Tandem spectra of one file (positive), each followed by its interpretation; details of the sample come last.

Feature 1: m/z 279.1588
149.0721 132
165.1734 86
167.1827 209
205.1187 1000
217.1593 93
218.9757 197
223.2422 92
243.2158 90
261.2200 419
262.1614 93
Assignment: Tentative composition C16H23O4+. Some main peaks are unassigned, so the spectrum may be mixed. RT = 31.5 min

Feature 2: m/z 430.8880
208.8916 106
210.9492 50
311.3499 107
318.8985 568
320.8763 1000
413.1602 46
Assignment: Likely inorganic or metal-containing ion. A better scan would help confirm this. RT = 31.6 min

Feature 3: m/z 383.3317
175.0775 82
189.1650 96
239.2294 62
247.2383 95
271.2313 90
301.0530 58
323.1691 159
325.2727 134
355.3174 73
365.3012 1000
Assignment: The ion is C27H43O+. A better scan would help confirm this. Some main peaks are unassigned, so the spectrum may be mixed. RT = 32.1 min

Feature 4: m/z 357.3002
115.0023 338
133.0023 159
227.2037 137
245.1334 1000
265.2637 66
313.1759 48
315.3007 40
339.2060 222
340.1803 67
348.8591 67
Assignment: Tentative composition C21H41O4+. A better scan would help confirm this. Some main peaks are unassigned, so the spectrum may be mixed. RT = 32.7 min

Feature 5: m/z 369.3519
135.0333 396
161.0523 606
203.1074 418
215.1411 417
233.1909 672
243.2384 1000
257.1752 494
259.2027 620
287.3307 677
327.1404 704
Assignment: The ion is C27H45+. A better scan would help confirm this. Some main peaks are unassigned, so the spectrum may be mixed. RT = 31.9 min

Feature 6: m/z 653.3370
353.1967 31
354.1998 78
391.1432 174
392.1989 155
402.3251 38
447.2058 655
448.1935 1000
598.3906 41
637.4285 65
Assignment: Tentative composition C35H49N4O6S+. RT = 30.9 min.
Ranked candidates for C35H48N4O6S [M+H]+: CCCN(CCC)S(=O)(=O)c1cc(C(=O)NC(Cc2ccccc2)C(O)CNC2(c3cccc(OC)c3)CCCCC2)[nH]c(=O)c1: 0.15; none of these: 0.85
Peak assignments: 354.1998 = C21H28N3S+; 391.1432 = C18H23N4O4S+; 447.2058 = C22H31N4O4S+; 448.1935 = C27H30NO3S+

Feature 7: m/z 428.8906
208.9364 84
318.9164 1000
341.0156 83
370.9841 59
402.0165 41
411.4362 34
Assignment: The ion is C9H16Cl6O4P+. A better scan would help confirm this. RT = 31.8 min

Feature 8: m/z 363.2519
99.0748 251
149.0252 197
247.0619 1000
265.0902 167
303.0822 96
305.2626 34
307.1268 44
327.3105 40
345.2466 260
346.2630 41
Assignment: The ion is C22H35O4+. A better scan would help confirm this. Some main peaks are unassigned, so the spectrum may be mixed. RT = 31.3 min

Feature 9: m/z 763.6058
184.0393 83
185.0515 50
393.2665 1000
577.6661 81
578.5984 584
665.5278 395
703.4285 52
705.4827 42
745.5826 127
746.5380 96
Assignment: Tentative composition C44H84NaO8+. Another ion of the same compound would help confirm this. RT = 30.9 min

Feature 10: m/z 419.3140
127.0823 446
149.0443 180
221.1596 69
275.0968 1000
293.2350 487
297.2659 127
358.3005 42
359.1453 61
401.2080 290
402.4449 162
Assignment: Tentative composition C26H43O4+. A better scan would help confirm this. Some main peaks are unassigned, so the spectrum may be mixed. RT = 31.4 min

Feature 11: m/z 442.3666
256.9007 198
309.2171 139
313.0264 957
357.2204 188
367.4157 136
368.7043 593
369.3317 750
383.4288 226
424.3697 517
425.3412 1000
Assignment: Tentative composition C29H48NO2+. A better scan would help confirm this. Some main peaks are unassigned, so the spectrum may be mixed. RT = 31.3 min

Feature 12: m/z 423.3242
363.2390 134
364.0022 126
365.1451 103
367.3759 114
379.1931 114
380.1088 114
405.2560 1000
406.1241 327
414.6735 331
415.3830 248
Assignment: The ion is C27H44NaO2+. Another ion of the same compound would help confirm this. RT = 32.1 min

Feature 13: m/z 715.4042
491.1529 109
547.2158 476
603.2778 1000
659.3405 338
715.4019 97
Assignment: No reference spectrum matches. Ranked ion formulas (unconfirmed): C40H59O11+, score 0.53; C33H64O14P+, score 0.21; C38H60NaO11+, score 0.09. If right, neutral C40H58O11, [M+H]+. Under C40H59O11+: fragment formulas: 659.3405 C36H51O11+, 603.2778 C32H43O11+, 547.2158 C28H35O11+, 491.1529 C24H27O11+. Mass differences fit C4H8 to 659.3405. RT = 31.0 min

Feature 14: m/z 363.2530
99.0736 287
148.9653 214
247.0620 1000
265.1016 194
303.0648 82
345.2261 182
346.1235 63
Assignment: Tentative composition C22H35O4+. A better scan would help confirm this. Some main peaks are unassigned, so the spectrum may be mixed. RT = 32.5 min

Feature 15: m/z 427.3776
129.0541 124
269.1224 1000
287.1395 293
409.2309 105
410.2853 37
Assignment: The ion is C26H51O4+. A better scan would help confirm this. Some main peaks are unassigned, so the spectrum may be mixed. RT = 31.5 min

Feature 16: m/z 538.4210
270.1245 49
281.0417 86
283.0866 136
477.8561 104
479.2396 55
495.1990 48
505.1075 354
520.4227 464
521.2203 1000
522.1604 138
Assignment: The ion is C28H61NO6P+. A better scan would help confirm this. Some main peaks are unassigned, so the spectrum may be mixed. RT = 31.4 min

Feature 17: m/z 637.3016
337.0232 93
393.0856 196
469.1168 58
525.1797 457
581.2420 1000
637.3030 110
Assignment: [M+H]+ of C33H50O8P2; best candidate, uncertain: CC(C)(C)c1ccc(OP2(=O)OCC3(CO2)COP(=O)(Oc2ccc(C(C)(C)C)cc2C(C)(C)C)OC3)c(C(C)(C)C)c1. A better scan would help confirm this. RT = 31.4 min.
Ranked candidates for C33H50O8P2 [M+H]+: CC(C)(C)c1ccc(OP2(=O)OCC3(CO2)COP(=O)(Oc2ccc(C(C)(C)C)cc2C(C)(C)C)OC3)c(C(C)(C)C)c1: 0.52; none of these: 0.48
Peak assignments: 337.0232 = C11H15O8P2+; 393.0856 = C15H23O8P2+; 469.1168 = C21H27O8P2+; 525.1797 = C25H35O8P2+; 581.2420 = C29H43O8P2+ (loss of C4H8); 637.3030 = C33H51O8P2+ precursor

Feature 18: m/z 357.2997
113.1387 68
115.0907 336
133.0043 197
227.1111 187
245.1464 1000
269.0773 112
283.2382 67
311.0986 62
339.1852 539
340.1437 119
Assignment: The ion is C21H41O4+. A better scan would help confirm this. Some main peaks are unassigned, so the spectrum may be mixed. RT = 31.5 min

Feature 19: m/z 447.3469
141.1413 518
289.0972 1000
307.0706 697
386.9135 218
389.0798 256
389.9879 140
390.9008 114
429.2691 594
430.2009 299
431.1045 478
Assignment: Tentative composition C28H47O4+. Some main peaks are unassigned, so the spectrum may be mixed. RT = 32.7 min

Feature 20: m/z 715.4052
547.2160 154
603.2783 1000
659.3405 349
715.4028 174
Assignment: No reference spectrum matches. Ranked ion formulas (unconfirmed): C40H59O11+, score 0.59. If right, neutral C40H58O11, [M+H]+. Under C40H59O11+: main product ions: 659.3405 C36H51O11+, 603.2783 C32H43O11+, 547.2160 C28H35O11+. Mass differences fit C4H8 to 659.3405. RT = 32.0 min

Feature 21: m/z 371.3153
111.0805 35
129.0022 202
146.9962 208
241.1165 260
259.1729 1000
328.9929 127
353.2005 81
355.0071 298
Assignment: The ion is C22H43O4+. A better scan would help confirm this. Some main peaks are unassigned, so the spectrum may be mixed. RT = 31.5 min

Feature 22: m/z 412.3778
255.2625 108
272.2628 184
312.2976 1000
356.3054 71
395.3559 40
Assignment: Tentative composition C25H50NO3+. A better scan would help confirm this. Some main peaks are unassigned, so the spectrum may be mixed. RT = 31.5 min

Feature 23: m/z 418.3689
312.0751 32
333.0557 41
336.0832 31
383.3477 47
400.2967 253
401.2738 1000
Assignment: Tentative composition C27H48NO2+. Some main peaks are unassigned, so the spectrum may be mixed. RT = 32.1 min

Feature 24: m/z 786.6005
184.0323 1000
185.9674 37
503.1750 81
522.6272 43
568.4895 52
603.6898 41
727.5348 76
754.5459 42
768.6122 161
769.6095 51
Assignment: Tentative composition C44H85NO8P+. RT = 32.5 min

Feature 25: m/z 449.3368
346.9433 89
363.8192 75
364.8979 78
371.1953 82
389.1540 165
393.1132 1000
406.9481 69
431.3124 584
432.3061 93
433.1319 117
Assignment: Tentative composition C26H45N2O4+. A better scan would help confirm this. Some main peaks are unassigned, so the spectrum may be mixed. RT = 31.6 min

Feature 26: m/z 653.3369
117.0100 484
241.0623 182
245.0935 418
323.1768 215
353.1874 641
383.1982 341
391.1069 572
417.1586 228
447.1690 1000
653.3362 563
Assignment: Tentative composition C34H55O8P2+. RT = 32.2 min.
Peak assignments: 241.0623 = C11H14O4P+; 245.0935 = C11H18O4P+; 323.1768 = C18H28O3P+; 353.1874 = C19H30O4P+; 383.1982 = C20H32O5P+; 391.1069 = C16H25O7P2+; 417.1586 = C19H31O6P2+; 447.1690 = C20H33O7P2+; 653.3362 = C34H55O8P2+ precursor

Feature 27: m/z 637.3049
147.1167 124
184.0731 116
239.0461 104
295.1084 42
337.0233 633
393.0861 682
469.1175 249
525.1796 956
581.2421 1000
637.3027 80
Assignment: Tentative composition C33H51O8P2+. RT = 32.5 min.
Ranked candidates for C33H50O8P2 [M+H]+: CC(C)(C)c1ccc(OP2(=O)OCC3(CO2)COP(=O)(Oc2ccc(C(C)(C)C)cc2C(C)(C)C)OC3)c(C(C)(C)C)c1: 0.28; none of these: 0.72
Peak assignments: 147.1167 = C11H15+; 184.0731 = C9H12O4+•; 239.0461 = C11H12O4P+; 337.0233 = C11H15O8P2+; 393.0861 = C15H23O8P2+; 469.1175 = C21H27O8P2+; 525.1796 = C25H35O8P2+; 581.2421 = C29H43O8P2+ (loss of C4H8); 637.3027 = C33H51O8P2+ precursor

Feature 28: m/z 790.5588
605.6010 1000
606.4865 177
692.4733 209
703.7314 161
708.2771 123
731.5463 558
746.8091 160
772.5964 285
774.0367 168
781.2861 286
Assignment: Tentative composition C42H81NO10P+. RT = 32.3 min

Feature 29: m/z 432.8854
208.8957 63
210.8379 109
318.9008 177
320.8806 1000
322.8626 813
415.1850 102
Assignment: Likely inorganic or metal-containing ion. A better scan would help confirm this. RT = 31.9 min

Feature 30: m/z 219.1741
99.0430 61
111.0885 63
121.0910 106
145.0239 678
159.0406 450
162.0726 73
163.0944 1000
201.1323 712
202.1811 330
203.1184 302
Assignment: Tentative composition C15H23O+. A better scan would help confirm this. Some main peaks are unassigned, so the spectrum may be mixed. RT = 31.2 min

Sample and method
Organism or sample type: Homo sapiens
Acquired on: LTQ Orbitrap Velos
Time: 48 h
Method: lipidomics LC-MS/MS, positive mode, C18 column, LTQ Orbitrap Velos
Strain: Calu-3
Material: cultured lung cells, lipid extract
Extract: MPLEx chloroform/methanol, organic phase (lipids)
Treatment: pandemic H1N1 influenza virus (Cal04)
Study: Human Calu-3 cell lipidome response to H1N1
Tags: omics, lipidomics, H7N9
